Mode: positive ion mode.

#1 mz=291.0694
84.0809 4
159.0277 100 C5H4N4NaO+
174.0385 42 C4H6N4O4+•
175.0017 25
175.0425 4
291.0698 5 C10H12N4NaO5+ precursor
Identity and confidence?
Likely Inosine, O=c1nc[nH]c2c1ncn2C1OC(CO)C(O)C1O (C10H12N4O5, [M+Na]+). Likely class: Purine nucleosides. Elutes at 22 s.
Candidates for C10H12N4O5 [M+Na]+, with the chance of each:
Inosine, O=c1nc[nH]c2c1ncn2C1OC(CO)C(O)C1O: 81%
none of these: 19%

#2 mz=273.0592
70.0655 11 C4H8N+
86.0965 4
159.0277 100 C5H4N4NaO+
175.1193 5
273.0590 43 C10H10N4NaO4+ precursor
What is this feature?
C10H10N4NaO4+; most likely C10H10N4O4 as [M+Na]+. No structure assigned. Elutes at 32 s.
Candidates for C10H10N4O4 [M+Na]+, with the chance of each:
O=c1[nH]cnc2c1ncn2C1OC(CO)C2OC21: 9%
O=c1[nH]cnc2c1ncn2C1OC(CO)=CC1O: 3%
none of these: 88%

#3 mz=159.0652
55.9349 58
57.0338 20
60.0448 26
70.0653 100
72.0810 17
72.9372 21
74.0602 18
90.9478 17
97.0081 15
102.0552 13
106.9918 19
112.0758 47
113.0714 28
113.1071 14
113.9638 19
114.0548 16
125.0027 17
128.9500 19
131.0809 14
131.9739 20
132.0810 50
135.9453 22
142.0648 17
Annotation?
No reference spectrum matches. Formula: undetermined. Fragments with one fitting formula: 114.0548 C5H8NO2+, 113.0714 C5H9N2O+, 102.0552 C4H8NO2+, 57.0338 C3H5O+. Elutes at 32 s.

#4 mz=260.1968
70.0652 7 C4H8N+
72.0812 4 C4H10N+
84.0443 10 C4H6NO+
84.0807 100 C5H10N+
86.0965 75 C5H12N+
93.9366 4
101.1072 6 C5H13N2+
129.1021 38 C6H13N2O+
130.0865 29 C6H12NO2+
140.1070 5 C8H14NO+
145.0732 8
147.1132 33 C6H15N2O2+
196.1338 7 C11H18NO2+ (CH8N2O lost)
214.1441 30 C11H20NO3+ (CH6N2 lost)
242.1386 24
243.1712 6 C12H23N2O3+ (NH3 lost)
260.1974 29 C12H26N3O3+ precursor
Annotation?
[M+H]+ of C12H25N3O3; a weak lead is H-Lys-Leu-OH, CC(C)CC(NC(=O)C(N)CCCCN)C(=O)O or something close to it. Likely class: Carboxylic acids and derivatives. Elutes at 29 s.

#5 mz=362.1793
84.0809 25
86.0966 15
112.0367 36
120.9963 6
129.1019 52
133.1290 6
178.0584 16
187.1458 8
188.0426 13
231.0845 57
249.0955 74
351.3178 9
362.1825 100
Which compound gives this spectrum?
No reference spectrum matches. Formula: undetermined. Fragments with one fitting formula: 129.1019 C6H13N2O+, 86.0966 C5H12N+, 84.0809 C5H10N+. Elutes at 27 s.

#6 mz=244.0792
51.0378 2
51.9912 2
70.0654 35 C4H8N+
72.0812 2 C4H10N+
84.0447 9 C4H6NO+
84.0808 24 C5H10N+
86.0967 12 C5H12N+
100.0760 5 C5H10NO+
102.0551 3 C4H8NO2+
116.0705 2 C5H10NO2+
129.1026 9
130.0865 4 C6H12NO2+
147.1128 5
158.0933 3
185.0435 4 C8H9O5+ (H6NNaO lost)
197.1300 3
226.0683 15 C8H13NNaO5+ (H2O lost)
244.0791 100 C8H15NNaO6+ precursor
Annotation?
C8H15NNaO6+; most likely C8H15NO6 as [M+Na]+. No structure assigned. This scan alone may not settle the call. Elutes at 28 s.
Candidates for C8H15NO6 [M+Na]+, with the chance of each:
N-Acetyl-D-Mannosamine, CC(=O)NC(C=O)C(O)C(O)C(O)CO: 11%
N-acetylglucosamine, CC(=O)NC1C(O)OC(CO)C(O)C1O: 4%
none of these: 85%

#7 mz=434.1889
60.0586 3
70.0657 6 C4H8N+
72.0813 21 C4H10N+
84.0809 13 C5H10N+
86.0968 5 C5H12N+
124.9762 3
127.0871 18 C6H11N2O+
129.1025 4 C6H13N2O+
169.0969 37 C8H13N2O2+
183.1134 5 C9H15N2O2+
201.0690 26
272.1411 5
323.1578 15 C12H27N4O2S2+
338.0319 4
348.7363 3
349.1783 3
434.1892 100 C17H32N5O4S2+ precursor
Annotation?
Tentative composition C17H32N5O4S2+. Elutes at 24 s.

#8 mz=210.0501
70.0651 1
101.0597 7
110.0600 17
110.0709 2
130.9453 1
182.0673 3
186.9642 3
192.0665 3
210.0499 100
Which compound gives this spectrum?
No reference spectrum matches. Formula: undetermined. Fragments with one fitting formula: 110.0709 C5H8N3+, 110.0600 C6H8NO+. Elutes at 31 s.

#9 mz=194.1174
58.0656 19 C3H8N+
107.0489 2
135.0439 70 C8H7O2+ (C3H9N lost)
166.0725 6
194.1176 100 C11H16NO2+ precursor
Identity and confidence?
[M]+ of C11H16NO2; best candidate, uncertain: (4-carboxyphenyl)methyl-trimethylazanium, C[N+](C)(C)Cc1ccc(C(=O)O)cc1. Elutes at 28 s.
Candidates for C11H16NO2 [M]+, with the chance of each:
(4-carboxyphenyl)methyl-trimethylazanium, C[N+](C)(C)Cc1ccc(C(=O)O)cc1: 57%
(3-carboxyphenyl)methyl-trimethylazanium, C[N+](C)(C)Cc1cccc(C(=O)O)c1: 6%
none of these: 37%

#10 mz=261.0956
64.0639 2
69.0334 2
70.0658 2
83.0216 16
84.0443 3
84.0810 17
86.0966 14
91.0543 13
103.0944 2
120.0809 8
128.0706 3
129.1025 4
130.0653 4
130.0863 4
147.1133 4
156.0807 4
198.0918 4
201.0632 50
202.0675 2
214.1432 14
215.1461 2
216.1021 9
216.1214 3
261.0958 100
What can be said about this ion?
Tentative composition C14H14NO4+. The selected precursor is its M+1 isotope peak. Elutes at 32 s.

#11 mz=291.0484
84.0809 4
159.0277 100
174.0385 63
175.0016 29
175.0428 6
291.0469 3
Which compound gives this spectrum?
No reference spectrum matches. Ranked ion formulas (unconfirmed): C8H12N4O6P+, score 0.26. Elutes at 23 s.

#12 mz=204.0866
58.0657 7 C3H8N+
70.0654 14 C4H8N+
72.0811 12 C4H10N+
74.0601 8 C3H8NO+
84.0445 53 C4H6NO+
84.0809 61 C5H10N+
85.0284 24 C4H5O2+
86.0965 11 C5H12N+
88.0868 11
101.0596 6 C5H9O2+
112.1119 88
116.0707 11 C5H10NO2+ (C3H4O3 lost)
126.0551 69 C6H8NO2+ (C2H6O3 lost)
129.1022 11
129.1386 100
130.0868 8 C6H12NO2+ (C2H2O3 lost)
130.1422 10
138.0549 31 C7H8NO2+ (CH6O3 lost)
140.0707 7 C7H10NO2+ (CH2O2 + H2O lost)
144.0654 14 C6H10NO3+ (C2H4O2 lost)
144.1017 11
158.0601 7
158.0811 12 C7H12NO3+ (CH2O2 lost)
158.1176 49
158.1287 8
176.0706 7
186.0751 10 C8H12NO4+ (H2O lost)
204.0859 9 C8H14NO5+ precursor
Best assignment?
The ion is C8H14NO5+. Elutes at 26 s.

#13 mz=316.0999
60.0448 3 C2H6NO+
70.0655 15 C4H8N+
72.0811 3 C4H10N+
84.0808 17 C5H10N+
86.0964 6 C5H12N+
113.0207 3 C3H6NaO3+
121.0285 7 C7H5O2+
129.1020 14
130.0859 2 C6H12NO2+
143.0314 14 C4H8NaO4+
148.0367 3 C6H7NNaO2+
151.0393 6 C8H7O3+
154.0839 3 C6H13NNaO2+
159.0283 11 C6H7O5+
169.1333 6
179.0333 7 C9H7O4+
196.0613 3 C9H10NO4+
196.0945 19 C8H15NNaO3+
197.0448 5 C9H9O5+
201.0605 4 C5H13O8+
204.0178 3
208.0581 3 C8H11NNaO4+
222.0293 3
226.0685 30 C8H13NNaO5+ (C3H6O3 lost)
236.1256 6
244.0791 21 C8H15NNaO6+ (C3H4O2 lost)
298.0901 6 C11H17NNaO7+ (H2O lost)
316.0999 100 C11H19NNaO8+ precursor
Best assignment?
[M+Na]+ of C11H19NO8; best candidate, uncertain: N-Acetylmuramic Acid, CC(=O)NC1C(O)OC(CO)C(O)C1OC(C)C(=O)O. Likely class: Organooxygen compounds. Elutes at 23 s.
Candidates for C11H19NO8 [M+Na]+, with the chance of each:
N-Acetylmuramic Acid, CC(=O)NC1C(O)OC(CO)C(O)C1OC(C)C(=O)O: 73%
none of these: 27%

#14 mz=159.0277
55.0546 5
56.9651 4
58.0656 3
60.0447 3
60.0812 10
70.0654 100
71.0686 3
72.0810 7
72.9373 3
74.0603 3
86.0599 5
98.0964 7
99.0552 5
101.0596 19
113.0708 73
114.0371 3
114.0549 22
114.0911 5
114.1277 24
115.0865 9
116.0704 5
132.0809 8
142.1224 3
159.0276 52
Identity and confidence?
The ion is C5H4N4NaO+. Possibly formed in the source. Some main peaks are unassigned, so the spectrum may be mixed. Elutes at 24 s.

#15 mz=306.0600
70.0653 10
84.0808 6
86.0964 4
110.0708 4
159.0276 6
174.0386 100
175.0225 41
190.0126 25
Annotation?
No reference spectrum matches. Formula: undetermined. Fragments with one fitting formula: 84.0808 C5H10N+, 70.0653 C4H8N+. Elutes at 25 s.

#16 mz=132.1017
61.0111 4
72.9373 5
86.0965 100 C5H12N+ (CH2O2 lost)
87.0263 6
87.0998 4
90.0549 65 C3H8NO2+ (C3H6 lost)
Best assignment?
[M+H]+ of C6H13NO2; a weak lead is Leucine, CC(C)CC(N)C(=O)O or something close to it. Likely class: Carboxylic acids and derivatives. Elutes at 23 s.
Candidates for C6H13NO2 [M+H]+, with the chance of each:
Leucine, CC(C)CC(N)C(=O)O: 55%
Isoleucine, CCC(C)C(N)C(=O)O: 6%
none of these: 39%

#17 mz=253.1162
70.0654 8 C4H8N+
84.0811 6 C5H10N+
110.0710 7
120.0809 5 C8H10N+
136.0757 4 C8H10NO+
137.0460 21
156.0766 16
161.0706 6 C9H9N2O+ (CH9NaO3 lost)
165.0998 28 C7H14N2NaO+ (C3H4O3 lost)
166.0840 7 C7H13NNaO2+ (C3H5NO2 lost)
179.0827 5
207.0755 4
208.0590 4
235.1186 6
236.0530 4
253.1160 100 C10H18N2NaO4+ precursor
Annotation?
[M+Na]+ of C10H18N2O4; best candidate, uncertain: N,N'-Diacetyl-lysine, CC(=O)NCCCCC(NC(C)=O)C(=O)O. Elutes at 29 s.
Candidates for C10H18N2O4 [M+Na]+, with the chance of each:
N,N'-Diacetyl-lysine, CC(=O)NCCCCC(NC(C)=O)C(=O)O: 67%
none of these: 33%

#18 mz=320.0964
70.0653 3
84.0809 4
110.0712 4
129.1024 4
174.0386 100 C5H5N5NaO+
188.0542 37 C6H7N5NaO+
320.0979 20 C11H15N5NaO5+ precursor
Identity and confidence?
[M+Na]+ of C11H15N5O5; a weak lead is 2-O-Methylguanosine, COC1C(O)C(CO)OC1n1cnc2c(=O)[nH]c(N)nc21 or something close to it. Elutes at 28 s.
Candidates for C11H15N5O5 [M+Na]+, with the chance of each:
2-O-Methylguanosine, COC1C(O)C(CO)OC1n1cnc2c(=O)[nH]c(N)nc21: 24%
CC1(O)C(O)C(CO)OC1n1cnc2c(=O)[nH]c(N)nc21: 11%
3'-O-Methylguanosine, COC1C(CO)OC(n2cnc3c(=O)nc(N)[nH]c32)C1O: 8%
none of these: 57%

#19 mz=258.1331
70.0655 6 C4H8N+
84.0444 8 C4H6NO+
84.0809 10 C5H10N+
86.0965 15 C5H12N+
97.0284 13 C5H5O2+
104.1069 100 C5H14NO+
112.0394 7 C5H6NO2+
124.9998 10
129.1022 3
143.0576 8
164.1072 7 C10H14NO+ (C2H6O4 lost)
184.0734 5
210.1125 10 C11H16NO3+ (CH4O2 lost)
212.1283 13 C11H18NO3+ (CH2O2 lost)
258.1319 20 C12H20NO5+ precursor
Annotation?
The ion is C12H20NO5+. Likely class: Carboxylic acids and derivatives. This scan alone may not settle the call. Elutes at 24 s.

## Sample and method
Species: Rattus
Instrument: Q Exactive
Preparation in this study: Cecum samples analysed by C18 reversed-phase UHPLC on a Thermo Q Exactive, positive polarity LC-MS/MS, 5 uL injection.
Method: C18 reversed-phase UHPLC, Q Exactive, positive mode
Material: cecum
Dataset: SEED - Rat Cecum
MassIVE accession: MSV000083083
